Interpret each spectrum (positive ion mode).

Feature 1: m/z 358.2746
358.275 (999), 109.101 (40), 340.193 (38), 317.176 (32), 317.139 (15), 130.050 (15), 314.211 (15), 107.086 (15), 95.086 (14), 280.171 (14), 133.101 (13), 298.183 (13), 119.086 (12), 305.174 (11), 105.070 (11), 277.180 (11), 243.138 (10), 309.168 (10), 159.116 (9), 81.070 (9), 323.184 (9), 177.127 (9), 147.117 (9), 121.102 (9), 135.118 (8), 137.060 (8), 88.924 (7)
Small ions: 159.116 C12H15+, 147.117 C11H15+, 135.118 C10H15+, 130.050 C5H8NO3+, 121.102 C9H13+, 119.086 C9H11+, 109.101 C8H13+, 107.086 C8H11+, 105.070 C8H9+, 95.086 C7H11+, 81.070 C6H9+. tR 490 s.

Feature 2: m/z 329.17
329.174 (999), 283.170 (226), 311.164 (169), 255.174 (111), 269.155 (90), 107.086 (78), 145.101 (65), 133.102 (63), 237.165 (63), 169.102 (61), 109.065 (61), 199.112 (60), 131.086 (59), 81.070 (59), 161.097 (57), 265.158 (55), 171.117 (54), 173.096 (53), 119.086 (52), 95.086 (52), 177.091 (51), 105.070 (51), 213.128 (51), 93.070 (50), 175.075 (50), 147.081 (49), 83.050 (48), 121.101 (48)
Small ions: 171.117 C13H15+, 169.102 C13H13+, 131.086 C10H11+, 121.101 C9H13+, 119.086 C9H11+, 109.065 C7H9O+, 107.086 C8H11+, 105.070 C8H9+, 95.086 C7H11+, 93.070 C7H9+, 83.050 C5H7O+, 81.070 C6H9+. tR 482 s.

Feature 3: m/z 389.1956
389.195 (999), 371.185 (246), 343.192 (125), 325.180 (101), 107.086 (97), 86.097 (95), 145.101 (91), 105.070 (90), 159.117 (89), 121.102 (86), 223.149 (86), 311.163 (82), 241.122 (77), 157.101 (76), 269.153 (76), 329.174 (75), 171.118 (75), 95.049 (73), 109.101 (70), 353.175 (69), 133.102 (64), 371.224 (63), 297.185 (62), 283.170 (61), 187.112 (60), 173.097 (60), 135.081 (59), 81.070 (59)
Small ions: 171.118 C13H15+, 159.117 C12H15+, 135.081 C9H11O+, 121.102 C9H13+, 109.101 C8H13+, 107.086 C8H11+, 105.070 C8H9+, 95.049 C6H7O+, 86.097 C5H12N+, 81.070 C6H9+. Commonly read as 86.097 (leucine or isoleucine immonium), though other structures fit. tR 488 s.

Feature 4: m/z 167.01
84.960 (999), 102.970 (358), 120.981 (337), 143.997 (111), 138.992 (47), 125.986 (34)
Reads as calcium adduct ion (CaC3H8N2O2Na+). tR 490 s.

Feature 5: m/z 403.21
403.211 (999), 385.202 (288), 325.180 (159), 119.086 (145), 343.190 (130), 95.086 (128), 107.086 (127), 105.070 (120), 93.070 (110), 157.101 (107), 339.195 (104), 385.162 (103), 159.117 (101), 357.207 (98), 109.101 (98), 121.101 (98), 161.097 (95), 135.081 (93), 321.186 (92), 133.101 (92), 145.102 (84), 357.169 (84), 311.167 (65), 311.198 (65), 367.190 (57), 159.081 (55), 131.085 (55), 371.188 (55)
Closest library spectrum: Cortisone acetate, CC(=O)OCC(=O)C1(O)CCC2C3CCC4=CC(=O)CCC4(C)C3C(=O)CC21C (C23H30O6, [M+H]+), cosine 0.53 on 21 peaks; too weak to name it. Small ions: 159.117 C12H15+, 135.081 C9H11O+, 131.085 C10H11+, 121.101 C9H13+, 119.086 C9H11+, 109.101 C8H13+, 107.086 C8H11+, 105.070 C8H9+, 95.086 C7H11+, 93.070 C7H9+. tR 496 s.

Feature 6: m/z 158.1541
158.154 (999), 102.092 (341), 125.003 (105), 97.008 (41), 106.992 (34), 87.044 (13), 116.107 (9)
Small ions: 102.092 C5H12NO+. tR 484 s.

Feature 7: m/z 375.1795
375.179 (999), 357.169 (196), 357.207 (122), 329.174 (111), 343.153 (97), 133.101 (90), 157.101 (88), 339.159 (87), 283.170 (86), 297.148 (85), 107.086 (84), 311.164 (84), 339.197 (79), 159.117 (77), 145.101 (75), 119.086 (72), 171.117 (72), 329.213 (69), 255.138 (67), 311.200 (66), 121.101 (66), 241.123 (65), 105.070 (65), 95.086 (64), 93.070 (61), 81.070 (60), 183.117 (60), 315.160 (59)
Small ions: 171.117 C13H15+, 159.117 C12H15+, 121.101 C9H13+, 119.086 C9H11+, 107.086 C8H11+, 105.070 C8H9+, 95.086 C7H11+, 93.070 C7H9+, 81.070 C6H9+. tR 483 s.

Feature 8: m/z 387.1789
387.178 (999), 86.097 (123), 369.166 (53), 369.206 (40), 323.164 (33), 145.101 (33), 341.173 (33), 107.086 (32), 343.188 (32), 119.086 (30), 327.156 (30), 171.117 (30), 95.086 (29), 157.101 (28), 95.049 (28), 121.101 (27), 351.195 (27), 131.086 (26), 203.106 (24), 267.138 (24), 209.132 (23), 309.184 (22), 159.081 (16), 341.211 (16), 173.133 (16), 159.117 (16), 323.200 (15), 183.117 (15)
Small ions: 173.133 C13H17+, 171.117 C13H15+, 159.117 C12H15+, 131.086 C10H11+, 121.101 C9H13+, 119.086 C9H11+, 107.086 C8H11+, 95.086 C7H11+, 95.049 C6H7O+, 86.097 C5H12N+. Commonly read as 86.097 (leucine or isoleucine immonium), though other structures fit. tR 482 s.

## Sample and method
Source given for the study: environmental samples
Acquired on: Q Exactive
Sample metadata: method: C18 reverse phase, positive ESI, Q Exactive; extract: PPL solid-phase extraction, methanol elution; material: seawater dissolved organic matter; latitude and longitude as deposited: 34.85 N, 121.43 W
Study: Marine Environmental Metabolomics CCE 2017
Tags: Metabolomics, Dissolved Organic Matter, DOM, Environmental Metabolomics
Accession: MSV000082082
